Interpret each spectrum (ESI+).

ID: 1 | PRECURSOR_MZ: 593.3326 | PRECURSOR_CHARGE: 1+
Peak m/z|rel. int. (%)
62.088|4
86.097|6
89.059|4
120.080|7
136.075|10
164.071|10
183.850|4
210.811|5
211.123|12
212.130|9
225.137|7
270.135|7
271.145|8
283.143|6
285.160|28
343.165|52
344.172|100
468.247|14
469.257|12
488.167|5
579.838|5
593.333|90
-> Peaks explained: 468.247 C26H34N3O5+, 343.165 C19H23N2O4+, 285.160 C17H21N2O2+, 211.123 C14H15N2+. C33H45N4O6+; most likely C33H44N4O6 as [M+H]+. No structure assigned. Class: Tetrapyrroles and derivatives. Confidence 0.73. tR 291 s.
Chance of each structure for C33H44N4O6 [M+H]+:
  CCC1=C(C)C(CC2=NC(=Cc3[nH]c(CC4NC(=O)C(C)C4CC)c(C)c3CCC(=O)O)C(CCC(=O)O)=C2C)NC1=O (in silico) (0.17)
  something else (0.83)

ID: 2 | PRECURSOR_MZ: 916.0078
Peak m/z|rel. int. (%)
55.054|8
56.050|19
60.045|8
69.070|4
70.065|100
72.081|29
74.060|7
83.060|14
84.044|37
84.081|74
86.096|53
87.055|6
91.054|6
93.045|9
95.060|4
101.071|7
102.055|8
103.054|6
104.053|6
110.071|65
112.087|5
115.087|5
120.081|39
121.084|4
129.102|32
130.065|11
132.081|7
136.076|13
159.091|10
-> Fragments with one fitting formula: 129.102 C6H13N2O+, 120.081 C8H10N+, 110.071 C5H8N3+, 86.096 C5H12N+, 84.081 C5H10N+, 84.044 C4H6NO+, 72.081 C4H10N+, 70.065 C4H8N+. Formula: undetermined. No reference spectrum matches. tR 291 s.

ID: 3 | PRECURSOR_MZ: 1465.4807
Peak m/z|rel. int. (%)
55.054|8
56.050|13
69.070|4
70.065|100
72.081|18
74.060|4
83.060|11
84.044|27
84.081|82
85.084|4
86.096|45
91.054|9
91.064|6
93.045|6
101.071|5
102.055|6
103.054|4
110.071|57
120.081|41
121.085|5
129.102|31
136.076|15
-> Fragments with one fitting formula: 129.102 C6H13N2O+, 120.081 C8H10N+, 110.071 C5H8N3+, 86.096 C5H12N+, 84.081 C5H10N+, 84.044 C4H6NO+, 72.081 C4H10N+, 70.065 C4H8N+. Formula: undetermined. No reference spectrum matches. tR 292 s.

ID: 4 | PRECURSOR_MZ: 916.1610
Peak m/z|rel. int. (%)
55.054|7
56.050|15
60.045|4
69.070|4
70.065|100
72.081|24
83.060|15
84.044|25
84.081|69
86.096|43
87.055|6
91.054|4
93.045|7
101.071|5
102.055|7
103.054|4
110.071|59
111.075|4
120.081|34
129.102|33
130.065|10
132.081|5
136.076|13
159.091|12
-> Fragments with one fitting formula: 129.102 C6H13N2O+, 120.081 C8H10N+, 110.071 C5H8N3+, 86.096 C5H12N+, 84.081 C5H10N+, 84.044 C4H6NO+, 72.081 C4H10N+, 70.065 C4H8N+. Formula: undetermined. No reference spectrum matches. tR 293 s.

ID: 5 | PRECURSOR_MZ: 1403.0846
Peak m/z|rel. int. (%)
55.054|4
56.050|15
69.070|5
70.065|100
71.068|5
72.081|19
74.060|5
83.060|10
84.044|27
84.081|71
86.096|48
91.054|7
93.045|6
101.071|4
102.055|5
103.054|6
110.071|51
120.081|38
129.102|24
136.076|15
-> Fragments with one fitting formula: 129.102 C6H13N2O+, 120.081 C8H10N+, 110.071 C5H8N3+, 86.096 C5H12N+, 84.081 C5H10N+, 84.044 C4H6NO+, 72.081 C4H10N+, 70.065 C4H8N+. Formula: undetermined. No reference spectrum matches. tR 293 s.

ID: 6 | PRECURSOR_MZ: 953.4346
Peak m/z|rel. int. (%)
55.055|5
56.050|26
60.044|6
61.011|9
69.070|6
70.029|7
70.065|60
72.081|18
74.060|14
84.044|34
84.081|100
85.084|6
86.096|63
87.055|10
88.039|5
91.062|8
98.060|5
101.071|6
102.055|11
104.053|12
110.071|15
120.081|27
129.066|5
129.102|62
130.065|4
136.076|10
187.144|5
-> Fragments with one fitting formula: 129.102 C6H13N2O+, 120.081 C8H10N+, 86.096 C5H12N+, 84.081 C5H10N+, 84.044 C4H6NO+, 72.081 C4H10N+, 70.065 C4H8N+, 56.050 C3H6N+. Formula: undetermined. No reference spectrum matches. tR 293 s.

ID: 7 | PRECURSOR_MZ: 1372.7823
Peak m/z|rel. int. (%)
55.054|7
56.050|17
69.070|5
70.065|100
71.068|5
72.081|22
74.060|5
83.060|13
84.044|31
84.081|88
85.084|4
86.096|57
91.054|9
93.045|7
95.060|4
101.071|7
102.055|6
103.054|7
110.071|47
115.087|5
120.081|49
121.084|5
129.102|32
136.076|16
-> Fragments with one fitting formula: 129.102 C6H13N2O+, 120.081 C8H10N+, 110.071 C5H8N3+, 86.096 C5H12N+, 84.081 C5H10N+, 84.044 C4H6NO+, 72.081 C4H10N+, 70.065 C4H8N+. Formula: undetermined. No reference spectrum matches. tR 294 s.

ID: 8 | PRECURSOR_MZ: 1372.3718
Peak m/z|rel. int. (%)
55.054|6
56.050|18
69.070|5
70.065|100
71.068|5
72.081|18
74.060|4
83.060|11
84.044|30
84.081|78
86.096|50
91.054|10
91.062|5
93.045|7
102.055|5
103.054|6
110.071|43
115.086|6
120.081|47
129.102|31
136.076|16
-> Fragments with one fitting formula: 129.102 C6H13N2O+, 120.081 C8H10N+, 110.071 C5H8N3+, 86.096 C5H12N+, 84.081 C5H10N+, 84.044 C4H6NO+, 72.081 C4H10N+, 70.065 C4H8N+. Formula: undetermined. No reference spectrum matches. tR 294 s.

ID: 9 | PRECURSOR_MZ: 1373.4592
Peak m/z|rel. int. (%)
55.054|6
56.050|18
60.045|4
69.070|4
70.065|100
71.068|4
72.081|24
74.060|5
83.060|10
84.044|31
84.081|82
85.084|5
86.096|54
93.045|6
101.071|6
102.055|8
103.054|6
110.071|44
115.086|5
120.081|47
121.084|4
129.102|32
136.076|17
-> Fragments with one fitting formula: 129.102 C6H13N2O+, 120.081 C8H10N+, 110.071 C5H8N3+, 86.096 C5H12N+, 84.081 C5H10N+, 84.044 C4H6NO+, 72.081 C4H10N+, 70.065 C4H8N+. Formula: undetermined. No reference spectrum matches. tR 294 s.

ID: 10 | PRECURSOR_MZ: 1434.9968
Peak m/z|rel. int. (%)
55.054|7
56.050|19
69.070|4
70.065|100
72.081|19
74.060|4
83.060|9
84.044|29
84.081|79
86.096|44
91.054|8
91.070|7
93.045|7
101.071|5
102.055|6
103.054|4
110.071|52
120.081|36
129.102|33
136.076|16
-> Fragments with one fitting formula: 129.102 C6H13N2O+, 120.081 C8H10N+, 110.071 C5H8N3+, 86.096 C5H12N+, 84.081 C5H10N+, 84.044 C4H6NO+, 72.081 C4H10N+, 70.065 C4H8N+. Formula: undetermined. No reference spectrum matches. tR 294 s.

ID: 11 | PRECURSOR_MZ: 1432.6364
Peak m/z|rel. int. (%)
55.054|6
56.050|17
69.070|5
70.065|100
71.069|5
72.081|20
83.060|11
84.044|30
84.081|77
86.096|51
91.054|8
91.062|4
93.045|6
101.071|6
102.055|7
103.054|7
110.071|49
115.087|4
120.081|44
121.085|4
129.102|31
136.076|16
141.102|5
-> Fragments with one fitting formula: 129.102 C6H13N2O+, 120.081 C8H10N+, 110.071 C5H8N3+, 86.096 C5H12N+, 84.081 C5H10N+, 84.044 C4H6NO+, 72.081 C4H10N+, 70.065 C4H8N+. Formula: undetermined. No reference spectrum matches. tR 295 s.

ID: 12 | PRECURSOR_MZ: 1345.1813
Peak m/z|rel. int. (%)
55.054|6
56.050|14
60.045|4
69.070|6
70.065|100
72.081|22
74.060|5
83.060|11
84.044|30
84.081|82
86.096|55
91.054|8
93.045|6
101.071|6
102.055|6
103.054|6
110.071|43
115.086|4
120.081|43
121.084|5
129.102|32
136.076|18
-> Fragments with one fitting formula: 129.102 C6H13N2O+, 120.081 C8H10N+, 110.071 C5H8N3+, 86.096 C5H12N+, 84.081 C5H10N+, 84.044 C4H6NO+, 72.081 C4H10N+, 70.065 C4H8N+. Formula: undetermined. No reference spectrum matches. tR 295 s.

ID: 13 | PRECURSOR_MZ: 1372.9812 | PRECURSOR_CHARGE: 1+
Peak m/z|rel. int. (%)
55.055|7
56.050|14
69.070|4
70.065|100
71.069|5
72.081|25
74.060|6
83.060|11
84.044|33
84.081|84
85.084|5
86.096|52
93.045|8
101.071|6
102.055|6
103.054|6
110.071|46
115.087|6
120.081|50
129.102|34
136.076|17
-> Fragments with one fitting formula: 129.102 C6H13N2O+, 120.081 C8H10N+, 110.071 C5H8N3+, 86.096 C5H12N+, 84.081 C5H10N+, 84.044 C4H6NO+, 72.081 C4H10N+, 70.065 C4H8N+. Formula: undetermined. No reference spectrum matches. tR 295 s.

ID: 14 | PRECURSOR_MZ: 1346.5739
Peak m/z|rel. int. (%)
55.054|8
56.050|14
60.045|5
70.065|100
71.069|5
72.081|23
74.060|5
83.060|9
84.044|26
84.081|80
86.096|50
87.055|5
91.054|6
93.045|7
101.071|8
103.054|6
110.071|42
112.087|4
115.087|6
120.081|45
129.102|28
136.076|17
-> Fragments with one fitting formula: 129.102 C6H13N2O+, 120.081 C8H10N+, 110.071 C5H8N3+, 86.096 C5H12N+, 84.081 C5H10N+, 84.044 C4H6NO+, 72.081 C4H10N+, 70.065 C4H8N+. Formula: undetermined. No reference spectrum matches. tR 295 s.

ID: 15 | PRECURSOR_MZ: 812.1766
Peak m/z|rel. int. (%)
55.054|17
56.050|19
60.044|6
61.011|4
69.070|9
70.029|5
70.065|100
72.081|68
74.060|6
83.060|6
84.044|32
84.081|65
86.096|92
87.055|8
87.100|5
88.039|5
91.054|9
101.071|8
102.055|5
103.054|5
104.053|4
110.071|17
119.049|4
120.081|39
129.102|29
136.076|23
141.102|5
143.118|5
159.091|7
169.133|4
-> Fragments with one fitting formula: 136.076 C8H10NO+, 129.102 C6H13N2O+, 120.081 C8H10N+, 86.096 C5H12N+, 84.081 C5H10N+, 84.044 C4H6NO+, 72.081 C4H10N+, 70.065 C4H8N+. Formula: undetermined. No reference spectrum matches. tR 295 s.

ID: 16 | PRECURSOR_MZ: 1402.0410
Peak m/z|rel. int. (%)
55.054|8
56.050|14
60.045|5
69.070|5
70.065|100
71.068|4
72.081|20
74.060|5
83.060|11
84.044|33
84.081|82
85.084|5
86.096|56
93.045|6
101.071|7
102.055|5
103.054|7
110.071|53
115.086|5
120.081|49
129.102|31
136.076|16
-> Fragments with one fitting formula: 129.102 C6H13N2O+, 120.081 C8H10N+, 110.071 C5H8N3+, 86.096 C5H12N+, 84.081 C5H10N+, 84.044 C4H6NO+, 72.081 C4H10N+, 70.065 C4H8N+. Formula: undetermined. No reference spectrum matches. tR 295 s.

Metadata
Organism: Mus musculus
Acquired on: Q Exactive
Study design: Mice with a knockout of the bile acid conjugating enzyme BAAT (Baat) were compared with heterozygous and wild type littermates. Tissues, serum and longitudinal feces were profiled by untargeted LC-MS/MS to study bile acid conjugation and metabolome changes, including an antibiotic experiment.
Material: ileum
Genotype: wild type
Extract: 70% methanol
Data set: BAAT knockout mouse metabolome
Repository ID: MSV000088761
